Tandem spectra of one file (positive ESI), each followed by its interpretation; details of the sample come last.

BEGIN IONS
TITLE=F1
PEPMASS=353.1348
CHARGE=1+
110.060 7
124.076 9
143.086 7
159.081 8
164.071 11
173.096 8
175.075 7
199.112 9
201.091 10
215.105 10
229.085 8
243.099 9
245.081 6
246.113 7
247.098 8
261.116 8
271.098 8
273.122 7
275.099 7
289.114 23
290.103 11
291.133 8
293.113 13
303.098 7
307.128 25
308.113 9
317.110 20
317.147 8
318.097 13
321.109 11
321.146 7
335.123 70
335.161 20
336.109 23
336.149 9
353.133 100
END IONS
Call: Precursor loses NH3 to 336.109, CH4O to 321.109, H2O + NH3 to 318.097, C2H4O2 to 293.113. Fragments with one fitting formula: 143.086 C11H11+, 124.076 C7H10NO+, 110.060 C6H8NO+. Elutes at 169 s.

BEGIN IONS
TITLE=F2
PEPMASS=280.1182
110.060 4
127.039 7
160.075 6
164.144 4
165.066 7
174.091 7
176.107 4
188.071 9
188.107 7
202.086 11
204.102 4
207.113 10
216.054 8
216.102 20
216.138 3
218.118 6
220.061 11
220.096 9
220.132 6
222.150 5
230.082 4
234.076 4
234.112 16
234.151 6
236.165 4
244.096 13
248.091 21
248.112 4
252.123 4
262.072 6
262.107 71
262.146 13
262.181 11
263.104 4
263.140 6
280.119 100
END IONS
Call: Composition C14H18NO5+; not identified further. A better scan would help confirm this. Elutes at 162 s.

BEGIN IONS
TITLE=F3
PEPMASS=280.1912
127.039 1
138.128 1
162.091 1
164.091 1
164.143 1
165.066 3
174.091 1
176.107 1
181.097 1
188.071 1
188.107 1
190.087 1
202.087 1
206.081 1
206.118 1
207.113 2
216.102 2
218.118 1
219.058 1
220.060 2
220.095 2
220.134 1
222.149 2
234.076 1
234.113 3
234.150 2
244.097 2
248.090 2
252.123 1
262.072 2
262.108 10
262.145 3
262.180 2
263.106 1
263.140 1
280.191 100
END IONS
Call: Tentative composition C16H26NO3+. A better scan would help confirm this. Elutes at 164 s.

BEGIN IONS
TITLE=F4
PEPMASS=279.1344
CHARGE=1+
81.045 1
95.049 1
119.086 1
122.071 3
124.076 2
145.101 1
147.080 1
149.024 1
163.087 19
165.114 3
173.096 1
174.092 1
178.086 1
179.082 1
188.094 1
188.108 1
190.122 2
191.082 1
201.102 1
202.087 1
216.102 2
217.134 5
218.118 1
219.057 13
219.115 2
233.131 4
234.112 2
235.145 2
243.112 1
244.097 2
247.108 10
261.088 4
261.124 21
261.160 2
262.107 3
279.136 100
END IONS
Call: Precursor loses NH3 to 262.107, H2O to 261.124, CH4O to 247.108. Fragments with one fitting formula: 145.101 C11H13+, 124.076 C7H10NO+, 122.071 C6H8N3+. Elutes at 166 s.

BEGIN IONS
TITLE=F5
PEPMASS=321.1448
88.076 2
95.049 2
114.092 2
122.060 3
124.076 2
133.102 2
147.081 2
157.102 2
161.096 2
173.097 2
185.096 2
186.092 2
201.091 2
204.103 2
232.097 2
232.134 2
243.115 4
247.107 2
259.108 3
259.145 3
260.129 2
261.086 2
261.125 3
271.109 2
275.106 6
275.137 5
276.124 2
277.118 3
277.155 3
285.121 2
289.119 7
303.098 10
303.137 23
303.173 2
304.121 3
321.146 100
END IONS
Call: Composition C16H21N2O5+; not identified further. A better scan would help confirm this. Elutes at 161 s.

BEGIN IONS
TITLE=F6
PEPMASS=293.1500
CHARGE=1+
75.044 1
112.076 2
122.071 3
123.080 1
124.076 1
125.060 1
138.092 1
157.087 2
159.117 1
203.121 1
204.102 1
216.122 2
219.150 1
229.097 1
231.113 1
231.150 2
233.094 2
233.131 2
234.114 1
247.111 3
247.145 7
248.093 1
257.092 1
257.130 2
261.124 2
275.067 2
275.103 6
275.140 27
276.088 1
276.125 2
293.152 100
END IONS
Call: Precursor loses H2O to 275.140, CH2O2 to 247.145. Formula candidates: C15H21N2O4+ (score 0.94, explains 54%). If right, neutral C15H20N2O4, [M+H]+. If C15H21N2O4+: fragment formulas: 275.140 C15H19N2O3+, 261.124 C14H17N2O3+, 248.093 C13H14NO4+, 247.145 C14H19N2O2+, 234.114 C13H16NO3+, 231.150 C14H19N2O+, 231.113 C13H15N2O2+, 229.097 C13H13N2O2+, 219.150 C13H19N2O+, 204.102 C12H14NO2+, 159.117 C12H15+, 157.087 C8H13O3+, 138.092 C8H12NO+, 125.060 C7H9O2+, 124.076 C7H10NO+, 123.080 C8H11O+, 112.076 C6H10NO+, 75.044 C3H7O2+. Elutes at 165 s.

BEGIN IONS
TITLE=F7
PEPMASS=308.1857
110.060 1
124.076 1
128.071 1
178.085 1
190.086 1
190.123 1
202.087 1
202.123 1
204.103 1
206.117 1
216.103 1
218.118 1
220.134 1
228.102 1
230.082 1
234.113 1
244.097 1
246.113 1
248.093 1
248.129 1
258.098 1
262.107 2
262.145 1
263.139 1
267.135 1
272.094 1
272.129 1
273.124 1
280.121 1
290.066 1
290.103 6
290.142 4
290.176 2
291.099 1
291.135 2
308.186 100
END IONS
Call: Tentative composition C17H26NO4+. A better scan would help confirm this. Elutes at 172 s.

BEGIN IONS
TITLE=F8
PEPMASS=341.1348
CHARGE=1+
109.065 14 C7H9O+
121.065 13 C8H9O+
124.076 21 C7H10NO+
145.101 15 C11H13+
147.081 16 C10H11O+
161.096 14 C11H13O+
173.096 17 C12H13O+
175.076 12 C11H11O2+
177.091 14 C11H13O2+
187.076 12 C12H11O2+
189.090 25 C12H13O2+
192.102 13 C11H14NO2+
193.086 12 C11H13O3+
203.071 14 C12H11O3+
203.107 14 C13H15O2+
206.081 13 C11H12NO3+
206.118 14 C12H16NO2+
215.107 20 C14H15O2+
217.086 23 C13H13O3+
231.101 23 C14H15O3+
232.098 13 C13H14NO3+
234.112 18 C13H16NO3+
259.097 26
277.116 34
278.103 30 C14H16NO5+
281.113 13 C13H17N2O5+
295.126 34
296.115 19
305.108 34
306.099 28 C15H16NO6+
309.105 12
323.123 82
323.162 44
324.109 59 C15H18NO7+
324.147 19
341.133 100 precursor
END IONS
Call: Composition C15H21N2O7+; not identified further. (p = 0.95). Elutes at 162 s.

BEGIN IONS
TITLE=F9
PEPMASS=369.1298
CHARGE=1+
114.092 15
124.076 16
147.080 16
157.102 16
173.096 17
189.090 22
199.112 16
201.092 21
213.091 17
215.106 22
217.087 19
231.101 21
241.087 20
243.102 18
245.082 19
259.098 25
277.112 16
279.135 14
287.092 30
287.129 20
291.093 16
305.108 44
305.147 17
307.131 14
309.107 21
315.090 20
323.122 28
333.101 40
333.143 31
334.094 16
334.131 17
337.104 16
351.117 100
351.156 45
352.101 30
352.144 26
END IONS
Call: Tentative composition C16H21N2O8+. A better scan would help confirm this. Elutes at 158 s.

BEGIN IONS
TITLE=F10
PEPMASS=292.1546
83.049 1 C5H7O+
96.081 1 C6H10N+
99.044 1 C5H7O2+
109.065 1 C7H9O+
110.060 1 C6H8NO+
111.044 1 C6H7O2+
115.039 2 C5H7O3+
128.071 2 C6H10NO2+
139.075 1 C8H11O2+
162.092 1 C10H12NO+
169.050 2 C8H9O4+
188.107 1 C12H14NO+
192.101 1
202.123 1 C13H16NO+
204.103 1 C12H14NO2+
206.082 2 C11H12NO3+
214.087 1 C13H12NO2+
214.123 1 C14H16NO+
230.118 1 C14H16NO2+
232.098 1 C13H14NO3+
232.135 1
233.092 2
242.102 1
246.112 2 C14H16NO3+
246.149 2 C15H20NO2+
257.101 1
260.131 1
264.123 2 C14H18NO4+
264.197 1
274.072 2
274.109 5
274.146 4
274.182 1
275.106 2
275.140 3
292.156 100 precursor
END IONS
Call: Likely formula C16H21NO4 ([M+H]+, ion C16H22NO4+). (p = 0.80). Elutes at 166 s.
Ranked candidates for C16H21NO4 [M+H]+: 4-cyano-4-(3,4-dimethoxyphenyl)-5-methylhexanoic acid, COc1ccc(C(C#N)(CCC(=O)O)C(C)C)cc1OC: 0.20; none of these: 0.80

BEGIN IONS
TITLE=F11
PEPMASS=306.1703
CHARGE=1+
95.050 1 C6H7O+
109.065 2 C7H9O+
110.061 1 C6H8NO+
114.055 1 C5H8NO2+
116.071 1 C5H10NO2+
119.086 1 C9H11+
122.060 4 C7H8NO+
124.076 2 C7H10NO+
124.112 1 C8H14N+
139.076 1 C8H11O2+
151.112 1 C10H15O+
160.113 1 C11H14N+
161.096 1 C11H13O+
174.092 1 C11H12NO+
202.124 1 C13H16NO+
204.103 1 C12H14NO2+
225.077 2
243.088 1
243.113 1
244.135 1 C15H18NO2+
246.114 2 C14H16NO3+
246.149 1 C15H20NO2+
253.071 1
253.107 1
260.093 1
260.127 2
260.167 1
265.119 1
271.081 2
288.089 2
288.127 5
288.161 4 C17H22NO3+
288.197 1
289.120 2
289.157 1
306.171 100 precursor
END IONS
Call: Likely formula C17H23NO4 ([M+H]+, ion C17H24NO4+). (p = 0.81). Elutes at 167 s.
Ranked candidates for C17H23NO4 [M+H]+: COc1ccc(NC(=O)C2CCC(C)(C(=O)O)C2(C)C)cc1: 0.15; none of these: 0.85

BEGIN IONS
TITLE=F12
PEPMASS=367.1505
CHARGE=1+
124.076 6 C7H10NO+
159.081 7 C11H11O+
173.096 7 C12H13O+
174.112 8 C8H16NO3+
175.116 9
185.097 8 C13H13O+
187.076 7 C12H11O2+
197.096 6 C14H13O+
213.091 6 C14H13O2+
215.070 7 C13H11O3+
215.107 7 C14H15O2+
229.086 9 C14H13O3+
243.102 7 C15H15O3+
257.117 11 C16H17O3+
275.097 8
285.114 12
286.109 7 C16H16NO4+
289.117 8 C12H19NO7+•
303.094 12
303.124 14
304.120 6 C16H18NO5+
305.151 10 C16H21N2O4+
307.128 10 C15H19N2O5+
317.113 7 C16H17N2O5+
321.102 13
321.143 13
322.133 6
331.087 6
331.126 16
332.114 7 C17H18NO6+
335.124 9 C16H19N2O6+
349.100 22
349.140 43 C17H21N2O6+
349.176 6
350.127 15
367.150 100 precursor
END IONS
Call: Tentative composition C17H23N2O7+. A better scan would help confirm this. (p = 0.82). Elutes at 168 s.

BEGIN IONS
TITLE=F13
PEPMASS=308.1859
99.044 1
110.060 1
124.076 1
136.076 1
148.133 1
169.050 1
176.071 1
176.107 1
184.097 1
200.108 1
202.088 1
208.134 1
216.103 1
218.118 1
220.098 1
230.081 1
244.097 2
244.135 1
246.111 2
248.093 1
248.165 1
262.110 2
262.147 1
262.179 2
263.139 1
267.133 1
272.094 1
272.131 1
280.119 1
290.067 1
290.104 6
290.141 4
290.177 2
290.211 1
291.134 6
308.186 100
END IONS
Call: Tentative composition C17H26NO4+. A better scan would help confirm this. Elutes at 161 s.

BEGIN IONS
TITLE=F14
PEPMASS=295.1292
86.097 14 C5H12N+
109.065 4 C7H9O+
124.076 5 C7H10NO+
133.101 4 C10H13+
136.076 3 C8H10NO+
138.092 4 C8H12NO+
140.071 3 C7H10NO2+
147.081 4 C10H11O+
161.096 4 C11H13O+
175.075 4 C11H11O2+
179.082 3 C9H11N2O2+
188.107 3 C12H14NO+
189.089 4
190.087 4 C11H12NO2+
204.103 3 C12H14NO2+
215.082 3 C12H11N2O2+
231.116 11
232.097 7 C13H14NO3+
233.095 5
233.130 6
234.113 4 C13H16NO3+
235.108 6 C12H15N2O3+
236.092 4 C12H14NO4+
247.109 4 C13H15N2O3+
249.123 13 C13H17N2O3+
250.107 7 C13H16NO4+
251.139 5 C13H19N2O3+
259.107 6 C14H15N2O3+
260.092 4 C14H14NO4+
263.103 7 C13H15N2O4+
263.137 5
277.082 5
277.119 43 C14H17N2O4+
277.156 16
278.102 8 C14H16NO5+
295.130 100 precursor
END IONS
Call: Likely formula C14H18N2O5 ([M+H]+, ion C14H19N2O5+). (p = 0.78). Elutes at 173 s.

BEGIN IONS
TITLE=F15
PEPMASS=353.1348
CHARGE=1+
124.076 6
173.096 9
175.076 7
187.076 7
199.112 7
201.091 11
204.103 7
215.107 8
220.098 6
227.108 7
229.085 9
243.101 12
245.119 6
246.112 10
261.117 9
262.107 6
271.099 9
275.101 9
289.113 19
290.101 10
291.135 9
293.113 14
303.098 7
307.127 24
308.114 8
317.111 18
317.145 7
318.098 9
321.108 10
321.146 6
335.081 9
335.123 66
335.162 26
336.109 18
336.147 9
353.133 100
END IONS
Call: Tentative composition C16H21N2O7+. Elutes at 160 s.

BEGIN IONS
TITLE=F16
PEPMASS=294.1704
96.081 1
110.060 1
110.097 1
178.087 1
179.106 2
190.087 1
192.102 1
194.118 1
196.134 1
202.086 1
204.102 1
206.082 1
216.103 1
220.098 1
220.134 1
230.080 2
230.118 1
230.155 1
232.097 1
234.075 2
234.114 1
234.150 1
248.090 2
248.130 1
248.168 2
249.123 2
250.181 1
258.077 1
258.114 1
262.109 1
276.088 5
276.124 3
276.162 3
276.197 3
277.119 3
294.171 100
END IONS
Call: Tentative composition C16H24NO4+. Elutes at 164 s.

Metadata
Source given for the study: environmental samples
MS platform: Q Exactive
Preparation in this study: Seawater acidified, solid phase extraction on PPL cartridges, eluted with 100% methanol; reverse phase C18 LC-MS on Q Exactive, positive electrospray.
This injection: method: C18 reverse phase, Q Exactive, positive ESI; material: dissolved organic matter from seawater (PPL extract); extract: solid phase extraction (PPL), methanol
Project: Lab ETNP 2017 and 2018
